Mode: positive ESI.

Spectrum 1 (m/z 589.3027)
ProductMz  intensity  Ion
299.1427  0.212
343.1685  0.171
348.2100  0.203  C22H26N3O+
406.2144  0.192  C24H28N3O3+
421.2393  0.186
464.2198  0.960  C26H30N3O5+
465.2270  0.847  C28H33O6+
466.2348  1.000  C26H32N3O5+
467.2377  0.221
589.3024  0.282  C33H41N4O6+ (precursor)
Result: C33H41N4O6+; most likely C33H40N4O6 as [M+H]+. No structure assigned. Likely class: Tetrapyrroles and derivatives. tR 294 s.
Possible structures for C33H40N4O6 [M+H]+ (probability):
  CC=C1C(=CC2=NC(=Cc3[nH]c(CC4NC(=O)C(CC)=C4C)c(C)c3CCC(=O)O)C(CCC(=O)O)=C2C)NC(=O)C1C (in silico) 13%
  not listed 87%

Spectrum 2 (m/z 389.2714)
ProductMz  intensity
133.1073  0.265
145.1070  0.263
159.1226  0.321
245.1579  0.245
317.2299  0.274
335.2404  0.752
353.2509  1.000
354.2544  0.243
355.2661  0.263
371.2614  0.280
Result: Ion formula C24H37O4+; adduct and structure open. This scan alone may not settle the call. Some main peaks are unassigned, so the spectrum may be mixed. tR 305 s.

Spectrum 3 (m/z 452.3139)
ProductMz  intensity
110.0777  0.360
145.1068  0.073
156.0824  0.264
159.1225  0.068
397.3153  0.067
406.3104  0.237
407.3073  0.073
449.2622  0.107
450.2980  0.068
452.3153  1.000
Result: Ion formula C24H42N3O5+; adduct and structure open. This scan alone may not settle the call. tR 277 s.

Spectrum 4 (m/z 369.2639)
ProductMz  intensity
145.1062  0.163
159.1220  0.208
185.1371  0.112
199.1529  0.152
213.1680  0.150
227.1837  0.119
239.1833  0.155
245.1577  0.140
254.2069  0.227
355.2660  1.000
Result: Best ion formula, uncertain: C21H37O5+. This ion alone may not settle the call. Some main peaks are unassigned, so the spectrum may be mixed. tR 333 s.

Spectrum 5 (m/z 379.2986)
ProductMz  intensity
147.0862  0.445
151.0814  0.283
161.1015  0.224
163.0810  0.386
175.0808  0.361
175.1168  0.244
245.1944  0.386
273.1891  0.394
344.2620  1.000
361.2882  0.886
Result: Best ion formula, uncertain: C22H39N2O3+. This scan alone may not settle the call. Some main peaks are unassigned, so the spectrum may be mixed. tR 304 s.

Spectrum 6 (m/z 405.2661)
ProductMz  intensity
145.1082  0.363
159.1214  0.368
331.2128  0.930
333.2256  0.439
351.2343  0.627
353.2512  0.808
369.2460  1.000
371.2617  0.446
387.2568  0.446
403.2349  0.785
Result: Ion formula C24H37O5+; adduct and structure open. This scan alone may not settle the call. Some main peaks are unassigned, so the spectrum may be mixed. tR 297 s.

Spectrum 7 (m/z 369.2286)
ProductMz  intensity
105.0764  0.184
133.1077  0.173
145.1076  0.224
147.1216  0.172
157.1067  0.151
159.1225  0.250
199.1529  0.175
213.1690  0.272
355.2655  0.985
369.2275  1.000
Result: Best ion formula, uncertain: C18H34NaO6+. This ion alone may not settle the call. Some main peaks are unassigned, so the spectrum may be mixed. tR 286 s.

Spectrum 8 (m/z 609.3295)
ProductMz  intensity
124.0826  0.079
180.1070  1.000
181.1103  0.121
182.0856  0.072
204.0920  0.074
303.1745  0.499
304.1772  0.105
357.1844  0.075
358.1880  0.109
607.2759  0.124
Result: C33H45N4O7+; most likely C33H44N4O7 as [M+H]+. No structure assigned. tR 281 s.

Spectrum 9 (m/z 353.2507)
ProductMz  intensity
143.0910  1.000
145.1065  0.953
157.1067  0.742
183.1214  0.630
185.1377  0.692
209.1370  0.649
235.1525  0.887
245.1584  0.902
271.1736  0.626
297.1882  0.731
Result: Best ion formula, uncertain: C24H33O2+. This scan alone may not settle the call. Some main peaks are unassigned, so the spectrum may be mixed. tR 306 s.

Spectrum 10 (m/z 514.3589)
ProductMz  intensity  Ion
103.0818  0.037
131.0755  0.154
146.1032  0.032
259.1854  0.114
260.1890  0.024
287.1793  0.031
370.2451  0.040
445.2784  0.070
447.2946  1.000  C23H43O8+ (loss of CH9NO2)
465.2555  0.049
Result: C24H52NO10+; most likely C24H48O10 as [M+NH4]+. No structure assigned. This scan alone may not settle the call. tR 314 s.
Possible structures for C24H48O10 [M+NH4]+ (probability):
  CC(O)COC(C)COC(C)COC(C)COC(C)COC(C)COC(C)COC(C)C(=O)O (in silico) 13%
  not listed 87%

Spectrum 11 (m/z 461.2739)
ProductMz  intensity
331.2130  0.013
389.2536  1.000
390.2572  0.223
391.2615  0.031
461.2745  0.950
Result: C21H42NaO9+; most likely C21H42O9 as [M+Na]+. No structure assigned. tR 286 s.
Possible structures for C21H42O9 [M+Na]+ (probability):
  CC(O)COC(C)COC(C)COC(C)COC(C)COC(C)COCCC(=O)O 24%
  CC(O)COC(C)COC(C)COC(C)COC(C)COC(C)COC(C)C(=O)O (in silico) 11%
  not listed 65%

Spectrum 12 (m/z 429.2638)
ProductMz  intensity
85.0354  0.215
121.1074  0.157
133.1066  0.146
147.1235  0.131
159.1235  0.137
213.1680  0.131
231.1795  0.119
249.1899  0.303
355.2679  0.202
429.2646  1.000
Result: Best ion formula, uncertain: C24H38NaO5+. tR 309 s.

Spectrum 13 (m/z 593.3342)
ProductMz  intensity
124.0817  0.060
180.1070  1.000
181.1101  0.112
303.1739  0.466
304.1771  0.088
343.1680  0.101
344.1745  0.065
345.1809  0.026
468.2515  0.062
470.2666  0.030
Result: Ion formula C33H45N4O6+; adduct and structure open. tR 331 s.

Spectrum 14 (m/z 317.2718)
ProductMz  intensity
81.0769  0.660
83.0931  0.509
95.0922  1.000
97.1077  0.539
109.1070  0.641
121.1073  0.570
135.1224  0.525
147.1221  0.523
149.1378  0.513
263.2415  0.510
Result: C18H37O4+; most likely C18H36O4 as [M+H]+. No structure assigned. Some main peaks are unassigned, so the spectrum may be mixed. tR 335 s.

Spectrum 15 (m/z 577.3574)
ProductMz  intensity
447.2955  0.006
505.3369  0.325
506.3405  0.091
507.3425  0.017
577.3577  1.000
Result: C27H54NaO11+; most likely C27H54O11 as [M+Na]+. No structure assigned. Likely class: Organooxygen compounds. This ion alone may not settle the call. tR 328 s.

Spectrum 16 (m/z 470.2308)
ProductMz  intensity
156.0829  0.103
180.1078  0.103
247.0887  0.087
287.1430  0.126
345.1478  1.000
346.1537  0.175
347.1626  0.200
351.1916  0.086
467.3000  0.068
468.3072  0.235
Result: Not annotated. tR 275 s.

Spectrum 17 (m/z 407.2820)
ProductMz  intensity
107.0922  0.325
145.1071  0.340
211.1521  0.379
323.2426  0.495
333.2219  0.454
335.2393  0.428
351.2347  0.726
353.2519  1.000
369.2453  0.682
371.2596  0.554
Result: Ion formula C24H39O5+; adduct and structure open. This scan alone may not settle the call. tR 293 s.

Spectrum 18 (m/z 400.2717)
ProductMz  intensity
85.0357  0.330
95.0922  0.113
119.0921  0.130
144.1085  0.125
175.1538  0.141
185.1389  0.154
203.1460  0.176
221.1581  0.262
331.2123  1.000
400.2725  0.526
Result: Ion formula C21H38NO6+; adduct and structure open. tR 282 s.

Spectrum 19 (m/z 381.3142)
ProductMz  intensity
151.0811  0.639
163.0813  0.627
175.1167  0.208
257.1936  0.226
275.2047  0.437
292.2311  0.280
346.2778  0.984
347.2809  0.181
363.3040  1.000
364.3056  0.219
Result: Best ion formula, uncertain: C22H41N2O3+. Some main peaks are unassigned, so the spectrum may be mixed. tR 318 s.

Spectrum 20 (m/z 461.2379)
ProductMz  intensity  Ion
130.0559  0.053
159.1223  0.048
331.2088  0.173  C15H32NaO6+
343.1693  0.047
389.2172  0.994
390.2212  0.170
403.2330  0.086
459.2376  0.060
459.2788  0.076
461.2393  1.000
Result: Best ion formula, uncertain: C20H38NaO10+. tR 278 s.
Possible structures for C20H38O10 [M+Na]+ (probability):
  C=CCOCCOCCOCCOCCOCCOCCOCCOCCC(=O)O 47%
  not listed 53%

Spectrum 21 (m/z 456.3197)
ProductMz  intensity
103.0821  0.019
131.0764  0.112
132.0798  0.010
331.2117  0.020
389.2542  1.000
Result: C21H46NO9+; most likely C21H42O9 as [M+NH4]+. No structure assigned. This scan alone may not settle the call. tR 290 s.

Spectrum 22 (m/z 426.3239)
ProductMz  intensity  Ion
147.1223  0.060
159.1228  0.055
199.1535  0.047
213.1682  0.062
227.1831  0.051
245.1582  0.063
355.2667  1.000  C24H35O2+ (loss of H9NO3)
356.2696  0.259
373.2762  0.074  C24H37O3+ (loss of 2 H2O + NH3)
411.2237  0.156
Result: Likely cholic acid, CC(CCC(=O)O)C1CCC2C3C(O)CC4CC(O)CCC4(C)C3CC(O)C12C or a close isomer (C24H40O5, [M+NH4]+). Likely class: Steroids and steroid derivatives. This scan alone may not settle the call. tR 330 s.
Possible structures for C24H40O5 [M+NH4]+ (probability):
  cholic acid, CC(CCC(=O)O)C1CCC2C3C(O)CC4CC(O)CCC4(C)C3CC(O)C12C 10%
  1,3,12-Trihydroxycholan-24-oic acid, CC(CCC(=O)O)C1CCC2C3CCC4CC(O)CC(O)C4(C)C3CC(O)C12C 5%
  CC(CCC(=O)O)C1CC(O)C2C3CCC4CC(O)CCC4(C)C3C(O)CC12C 3%
  not listed 82%

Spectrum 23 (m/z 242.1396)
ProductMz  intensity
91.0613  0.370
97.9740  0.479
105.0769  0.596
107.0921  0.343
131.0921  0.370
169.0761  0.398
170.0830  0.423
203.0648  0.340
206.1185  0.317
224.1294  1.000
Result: Best ion formula, uncertain: C12H20NO4+. This scan alone may not settle the call. Some main peaks are unassigned, so the spectrum may be mixed. tR 322 s.

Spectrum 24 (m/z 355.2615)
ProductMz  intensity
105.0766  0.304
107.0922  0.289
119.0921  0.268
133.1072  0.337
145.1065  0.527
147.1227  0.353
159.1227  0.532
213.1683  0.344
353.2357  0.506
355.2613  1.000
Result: No annotation. tR 295 s.

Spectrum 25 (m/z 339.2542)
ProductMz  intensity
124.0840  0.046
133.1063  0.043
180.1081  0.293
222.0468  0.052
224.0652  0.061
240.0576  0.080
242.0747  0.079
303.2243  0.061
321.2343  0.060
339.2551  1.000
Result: Ion formula C18H36NaO4+; adduct and structure open. This ion alone may not settle the call. tR 337 s.

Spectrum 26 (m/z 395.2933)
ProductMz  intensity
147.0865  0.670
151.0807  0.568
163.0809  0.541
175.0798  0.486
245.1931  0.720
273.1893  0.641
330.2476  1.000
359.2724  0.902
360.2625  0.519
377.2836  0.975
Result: Ion formula C22H39N2O4+; adduct and structure open. This scan alone may not settle the call. Some main peaks are unassigned, so the spectrum may be mixed. tR 297 s.

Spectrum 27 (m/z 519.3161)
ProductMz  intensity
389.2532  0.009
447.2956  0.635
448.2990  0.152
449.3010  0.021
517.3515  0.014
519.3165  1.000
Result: C24H48NaO10+; most likely C24H48O10 as [M+Na]+. No structure assigned. Likely class: Carboxylic acids and derivatives. tR 309 s.
Possible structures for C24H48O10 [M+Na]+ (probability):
  CC(O)COC(C)COC(C)COC(C)COC(C)COC(C)COC(C)COCCC(=O)O 22%
  CC(O)COC(C)COC(C)COC(C)COC(C)COC(C)COC(C)COC(C)C(=O)O (in silico) 4%
  CCCCCCCOCCOCCOCCOCCOCCOCCOCCOCCC(=O)O 3%
  CC(CO)OCC(C)OCC(C)OCC(C)OCC(C)OCC(C)OCC(C)OCCC(=O)O (in silico) 3%
  not listed 68%

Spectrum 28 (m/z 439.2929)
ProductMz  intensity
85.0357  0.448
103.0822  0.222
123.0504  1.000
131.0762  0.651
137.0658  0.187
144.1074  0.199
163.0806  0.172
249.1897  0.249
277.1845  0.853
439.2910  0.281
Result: Best ion formula, uncertain: C21H43O9+. This ion alone may not settle the call. Some main peaks are unassigned, so the spectrum may be mixed. tR 289 s.

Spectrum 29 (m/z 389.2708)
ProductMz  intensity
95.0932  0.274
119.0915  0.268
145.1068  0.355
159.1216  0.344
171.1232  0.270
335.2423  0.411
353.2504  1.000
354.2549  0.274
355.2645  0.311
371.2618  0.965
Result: Ion formula C24H37O4+; adduct and structure open. Some main peaks are unassigned, so the spectrum may be mixed. tR 284 s.

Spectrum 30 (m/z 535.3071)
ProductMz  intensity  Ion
126.0279  0.231
148.0092  0.161
249.1889  0.204  C13H29O2S+
410.2933  0.495
411.2961  0.146
462.2710  0.087
463.2885  0.204  C22H43N2O6S+ (loss of C3H4O2)
483.3611  0.098
484.2517  0.088
535.3084  1.000  C25H47N2O8S+ (precursor)
Result: Best ion formula, uncertain: C25H47N2O8S+. tR 279 s.
Possible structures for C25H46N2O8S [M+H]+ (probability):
  C[N+](C)(C)CC(CC(=O)[O-])OC(=O)CCCCCCCC=CCCCCCC(=O)NCCS(=O)(=O)O (in silico) 22%
  not listed 78%

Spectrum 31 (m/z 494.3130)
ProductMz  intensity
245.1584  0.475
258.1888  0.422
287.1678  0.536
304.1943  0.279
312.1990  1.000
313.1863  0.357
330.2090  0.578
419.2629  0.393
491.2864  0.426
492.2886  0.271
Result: Best ion formula, uncertain: C27H44NO7+. This spectrum alone may not be enough to confirm it. tR 284 s.

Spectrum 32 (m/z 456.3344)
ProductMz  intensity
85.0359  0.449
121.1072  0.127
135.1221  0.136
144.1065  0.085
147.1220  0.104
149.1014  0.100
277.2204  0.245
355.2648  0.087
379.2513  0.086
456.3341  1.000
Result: Best ion formula, uncertain: C25H46NO6+. tR 339 s.

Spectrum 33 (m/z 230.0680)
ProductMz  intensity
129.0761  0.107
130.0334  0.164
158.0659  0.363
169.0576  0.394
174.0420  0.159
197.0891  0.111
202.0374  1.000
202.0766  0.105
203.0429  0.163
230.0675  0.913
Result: Mass differences fit C2H4 to 202.0374. Formula candidates: C10H16NOS2+ 0.29. tR 340 s.

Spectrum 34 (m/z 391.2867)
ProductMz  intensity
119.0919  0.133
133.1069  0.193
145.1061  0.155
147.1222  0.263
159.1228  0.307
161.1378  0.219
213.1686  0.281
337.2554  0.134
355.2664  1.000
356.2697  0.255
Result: Ion formula C24H39O4+; adduct and structure open. This scan alone may not settle the call. Some main peaks are unassigned, so the spectrum may be mixed. tR 335 s.

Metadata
Organism: Mus musculus
Acquired on: impact
Preparation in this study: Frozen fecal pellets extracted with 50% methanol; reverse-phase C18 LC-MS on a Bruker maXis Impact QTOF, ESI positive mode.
Sample: method: LC-MS C18 positive ESI, maXis Impact; treatment: Trypanosoma cruzi infection (CL+Luc); health: Chagas disease (infected); time: day 49 post-infection; latitude and longitude as deposited: 32.84 N, 117.26 W; extract: 50% methanol; material: feces; infection phase: post
Keywords: Chagas, fecal, Trypanosoma cruzi
